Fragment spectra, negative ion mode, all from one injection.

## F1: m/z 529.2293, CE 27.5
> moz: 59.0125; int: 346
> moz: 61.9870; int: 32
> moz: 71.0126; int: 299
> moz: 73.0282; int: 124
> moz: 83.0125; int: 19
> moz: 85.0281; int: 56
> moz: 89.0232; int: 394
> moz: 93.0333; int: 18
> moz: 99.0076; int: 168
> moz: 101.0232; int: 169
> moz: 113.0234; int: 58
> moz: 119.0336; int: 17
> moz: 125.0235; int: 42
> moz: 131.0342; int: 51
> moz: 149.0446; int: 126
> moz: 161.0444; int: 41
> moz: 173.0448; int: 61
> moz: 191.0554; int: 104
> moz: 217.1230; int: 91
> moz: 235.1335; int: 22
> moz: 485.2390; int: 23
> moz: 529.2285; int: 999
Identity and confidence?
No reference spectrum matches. Tentative formulas, best first: C26H33N4O8-, score 0.10.

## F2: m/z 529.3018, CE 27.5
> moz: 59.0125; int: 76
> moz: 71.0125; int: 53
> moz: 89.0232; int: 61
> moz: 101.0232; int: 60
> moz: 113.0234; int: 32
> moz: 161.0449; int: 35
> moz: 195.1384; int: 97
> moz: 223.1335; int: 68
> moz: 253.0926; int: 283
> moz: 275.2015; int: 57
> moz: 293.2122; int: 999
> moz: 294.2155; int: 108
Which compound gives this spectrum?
Tentatively the lipid MGMG 18:3;O (C27H46O10, [M-H]-).
Peak formulas, by exact mass: 293.2122 C18H29O3-; 275.2015 C18H27O2-; 253.0926 C9H17O8-; 223.1335 C13H19O3-; 195.1384 C12H19O2-

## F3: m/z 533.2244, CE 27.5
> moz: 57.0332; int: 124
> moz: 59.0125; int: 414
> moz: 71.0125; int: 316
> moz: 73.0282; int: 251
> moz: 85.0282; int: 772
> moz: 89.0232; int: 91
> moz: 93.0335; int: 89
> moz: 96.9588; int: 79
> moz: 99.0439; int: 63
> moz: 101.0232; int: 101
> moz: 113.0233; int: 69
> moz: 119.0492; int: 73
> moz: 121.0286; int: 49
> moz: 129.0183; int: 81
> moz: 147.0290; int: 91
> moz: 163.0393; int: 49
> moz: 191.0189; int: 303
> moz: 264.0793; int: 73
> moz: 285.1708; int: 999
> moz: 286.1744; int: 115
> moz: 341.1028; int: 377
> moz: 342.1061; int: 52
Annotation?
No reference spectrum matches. Tentative formulas, best first: C25H33N4O9-, score 0.09.

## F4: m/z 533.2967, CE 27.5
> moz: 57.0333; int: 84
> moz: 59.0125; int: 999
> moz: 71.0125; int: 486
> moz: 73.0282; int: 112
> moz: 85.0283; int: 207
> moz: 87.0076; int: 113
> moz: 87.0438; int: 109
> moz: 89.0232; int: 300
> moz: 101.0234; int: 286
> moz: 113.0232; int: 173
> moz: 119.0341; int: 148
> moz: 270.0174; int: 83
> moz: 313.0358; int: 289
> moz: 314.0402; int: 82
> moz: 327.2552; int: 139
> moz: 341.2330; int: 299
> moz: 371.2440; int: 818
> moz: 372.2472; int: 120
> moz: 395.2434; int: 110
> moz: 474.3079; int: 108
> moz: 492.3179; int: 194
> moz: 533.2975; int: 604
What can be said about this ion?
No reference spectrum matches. Tentative formulas, best first: C27H41N4O7-, score 0.12. Mass differences fit C6H10O5 to 371.2440.

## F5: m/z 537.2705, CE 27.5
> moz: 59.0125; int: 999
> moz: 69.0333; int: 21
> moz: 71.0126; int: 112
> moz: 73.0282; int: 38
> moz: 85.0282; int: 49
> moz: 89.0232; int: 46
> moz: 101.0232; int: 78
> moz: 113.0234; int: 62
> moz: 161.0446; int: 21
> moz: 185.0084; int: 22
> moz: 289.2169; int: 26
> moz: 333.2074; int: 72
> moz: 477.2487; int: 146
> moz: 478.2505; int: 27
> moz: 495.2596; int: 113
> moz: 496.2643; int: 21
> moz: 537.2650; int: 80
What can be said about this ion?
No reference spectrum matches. Tentative formulas, best first: C29H37N4O6-, score 0.10. Mass differences fit C2H2O to 495.2596, C2H4O2 to 477.2487.

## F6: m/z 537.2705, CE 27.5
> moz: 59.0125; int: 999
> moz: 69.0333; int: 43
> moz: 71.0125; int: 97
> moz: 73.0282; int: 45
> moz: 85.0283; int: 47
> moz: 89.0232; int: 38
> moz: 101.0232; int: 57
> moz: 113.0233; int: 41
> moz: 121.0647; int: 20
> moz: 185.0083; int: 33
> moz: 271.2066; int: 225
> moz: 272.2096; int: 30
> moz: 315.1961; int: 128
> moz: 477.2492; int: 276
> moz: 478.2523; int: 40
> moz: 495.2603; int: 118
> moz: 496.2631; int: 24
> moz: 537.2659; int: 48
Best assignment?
Ion formula probably C28H41O10-. This spectrum alone may not be enough to confirm it.

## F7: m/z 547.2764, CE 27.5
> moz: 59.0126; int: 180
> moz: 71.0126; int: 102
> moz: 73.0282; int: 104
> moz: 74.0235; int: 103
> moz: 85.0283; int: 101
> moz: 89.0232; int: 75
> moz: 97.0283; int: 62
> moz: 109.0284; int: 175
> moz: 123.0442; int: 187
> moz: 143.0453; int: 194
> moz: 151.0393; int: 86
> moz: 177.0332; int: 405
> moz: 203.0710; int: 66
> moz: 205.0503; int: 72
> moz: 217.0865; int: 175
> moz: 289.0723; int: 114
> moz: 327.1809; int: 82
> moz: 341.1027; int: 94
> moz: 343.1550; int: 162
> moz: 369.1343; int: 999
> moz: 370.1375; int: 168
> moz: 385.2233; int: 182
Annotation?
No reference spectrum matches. Tentative formulas, best first: C27H39N4O8-, score 0.14. Mass differences fit C6H10O5 to 385.2233.

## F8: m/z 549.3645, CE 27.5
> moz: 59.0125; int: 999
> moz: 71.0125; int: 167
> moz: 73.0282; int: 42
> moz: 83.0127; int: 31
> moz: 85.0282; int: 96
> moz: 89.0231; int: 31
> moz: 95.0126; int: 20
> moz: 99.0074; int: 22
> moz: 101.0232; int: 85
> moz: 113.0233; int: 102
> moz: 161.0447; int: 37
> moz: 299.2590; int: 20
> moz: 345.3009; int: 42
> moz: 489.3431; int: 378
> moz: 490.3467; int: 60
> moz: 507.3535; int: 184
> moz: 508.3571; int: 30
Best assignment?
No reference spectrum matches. Tentative formulas, best first: C29H49N4O6-, score 0.15. Mass differences fit C2H2O to 507.3535, C2H4O2 to 489.3431.

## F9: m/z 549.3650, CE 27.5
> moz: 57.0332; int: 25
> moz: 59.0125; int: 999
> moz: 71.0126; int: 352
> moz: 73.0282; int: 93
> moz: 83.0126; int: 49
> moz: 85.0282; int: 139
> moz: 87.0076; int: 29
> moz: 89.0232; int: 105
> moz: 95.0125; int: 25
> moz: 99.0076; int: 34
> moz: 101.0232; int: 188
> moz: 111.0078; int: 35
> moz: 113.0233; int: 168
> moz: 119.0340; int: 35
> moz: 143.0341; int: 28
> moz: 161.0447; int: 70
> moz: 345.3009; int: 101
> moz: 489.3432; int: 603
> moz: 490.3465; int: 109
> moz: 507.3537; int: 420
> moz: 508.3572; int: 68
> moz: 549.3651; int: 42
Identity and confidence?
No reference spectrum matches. Tentative formulas, best first: C29H49N4O6-, score 0.14. Mass differences fit C2H2O to 507.3537, C2H4O2 to 489.3432.

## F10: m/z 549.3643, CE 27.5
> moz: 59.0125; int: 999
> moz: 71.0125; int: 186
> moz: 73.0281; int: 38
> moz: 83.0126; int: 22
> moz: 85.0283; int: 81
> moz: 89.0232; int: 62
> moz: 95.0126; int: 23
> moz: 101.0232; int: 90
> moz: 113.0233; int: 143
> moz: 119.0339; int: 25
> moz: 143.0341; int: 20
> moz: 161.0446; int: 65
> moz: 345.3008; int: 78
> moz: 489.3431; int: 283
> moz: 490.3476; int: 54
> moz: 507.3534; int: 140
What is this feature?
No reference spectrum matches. Tentative formulas, best first: C29H49N4O6-, score 0.14. Mass differences fit C2H2O to 507.3534, C2H4O2 to 489.3431.

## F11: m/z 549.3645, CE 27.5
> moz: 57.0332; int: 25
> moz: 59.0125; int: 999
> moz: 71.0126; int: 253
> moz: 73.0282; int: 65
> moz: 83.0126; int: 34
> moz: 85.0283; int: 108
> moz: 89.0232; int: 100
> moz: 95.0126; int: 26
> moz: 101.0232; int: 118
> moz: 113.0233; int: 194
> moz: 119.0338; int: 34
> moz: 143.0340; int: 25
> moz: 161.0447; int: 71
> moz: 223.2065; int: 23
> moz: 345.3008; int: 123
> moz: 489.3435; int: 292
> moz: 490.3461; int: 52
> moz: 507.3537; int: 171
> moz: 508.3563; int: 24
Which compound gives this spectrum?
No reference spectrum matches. Tentative formulas, best first: C29H49N4O6-, score 0.14. Mass differences fit C2H2O to 507.3537, C2H4O2 to 489.3435.

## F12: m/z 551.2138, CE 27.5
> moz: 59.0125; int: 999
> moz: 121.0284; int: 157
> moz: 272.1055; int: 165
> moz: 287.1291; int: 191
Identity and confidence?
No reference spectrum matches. Tentative formulas, best first: C28H31N4O8-, score 0.09.

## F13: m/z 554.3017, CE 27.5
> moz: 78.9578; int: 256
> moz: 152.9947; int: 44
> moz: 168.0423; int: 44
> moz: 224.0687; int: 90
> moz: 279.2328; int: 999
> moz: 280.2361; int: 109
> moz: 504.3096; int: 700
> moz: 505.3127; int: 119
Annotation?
Probably LPC 18:2, C26H50NO7P, as [M+Cl]-.

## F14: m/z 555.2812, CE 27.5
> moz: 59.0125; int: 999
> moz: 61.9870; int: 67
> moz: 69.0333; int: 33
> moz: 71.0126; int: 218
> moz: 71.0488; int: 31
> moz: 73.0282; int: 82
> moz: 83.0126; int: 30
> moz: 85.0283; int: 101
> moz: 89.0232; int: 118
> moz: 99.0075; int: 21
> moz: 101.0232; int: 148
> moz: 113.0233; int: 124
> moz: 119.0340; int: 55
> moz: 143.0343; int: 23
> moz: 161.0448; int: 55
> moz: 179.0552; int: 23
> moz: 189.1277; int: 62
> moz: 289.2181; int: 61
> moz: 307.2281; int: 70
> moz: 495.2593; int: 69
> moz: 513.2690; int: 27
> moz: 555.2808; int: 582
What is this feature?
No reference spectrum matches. Tentative formulas, best first: C29H39N4O7-, score 0.10.

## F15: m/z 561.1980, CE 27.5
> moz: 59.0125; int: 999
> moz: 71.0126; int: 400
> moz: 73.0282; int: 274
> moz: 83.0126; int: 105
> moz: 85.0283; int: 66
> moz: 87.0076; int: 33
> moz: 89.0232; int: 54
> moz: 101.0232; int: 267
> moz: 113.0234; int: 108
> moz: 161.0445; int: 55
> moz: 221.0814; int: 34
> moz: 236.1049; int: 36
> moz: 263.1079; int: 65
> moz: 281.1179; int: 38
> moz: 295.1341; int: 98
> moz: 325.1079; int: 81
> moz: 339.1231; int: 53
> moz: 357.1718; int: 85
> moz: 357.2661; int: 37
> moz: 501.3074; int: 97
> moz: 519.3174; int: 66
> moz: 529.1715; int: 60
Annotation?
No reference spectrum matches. Tentative formulas, best first: C29H29N4O8-, score 0.08.

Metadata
Species named by the depositors: Dioscorea bulbifera
Acquired on: Q Exactive
Dataset: Reference metabolome of Dioscorea bulbifera, several tissues, redundant spectra removed
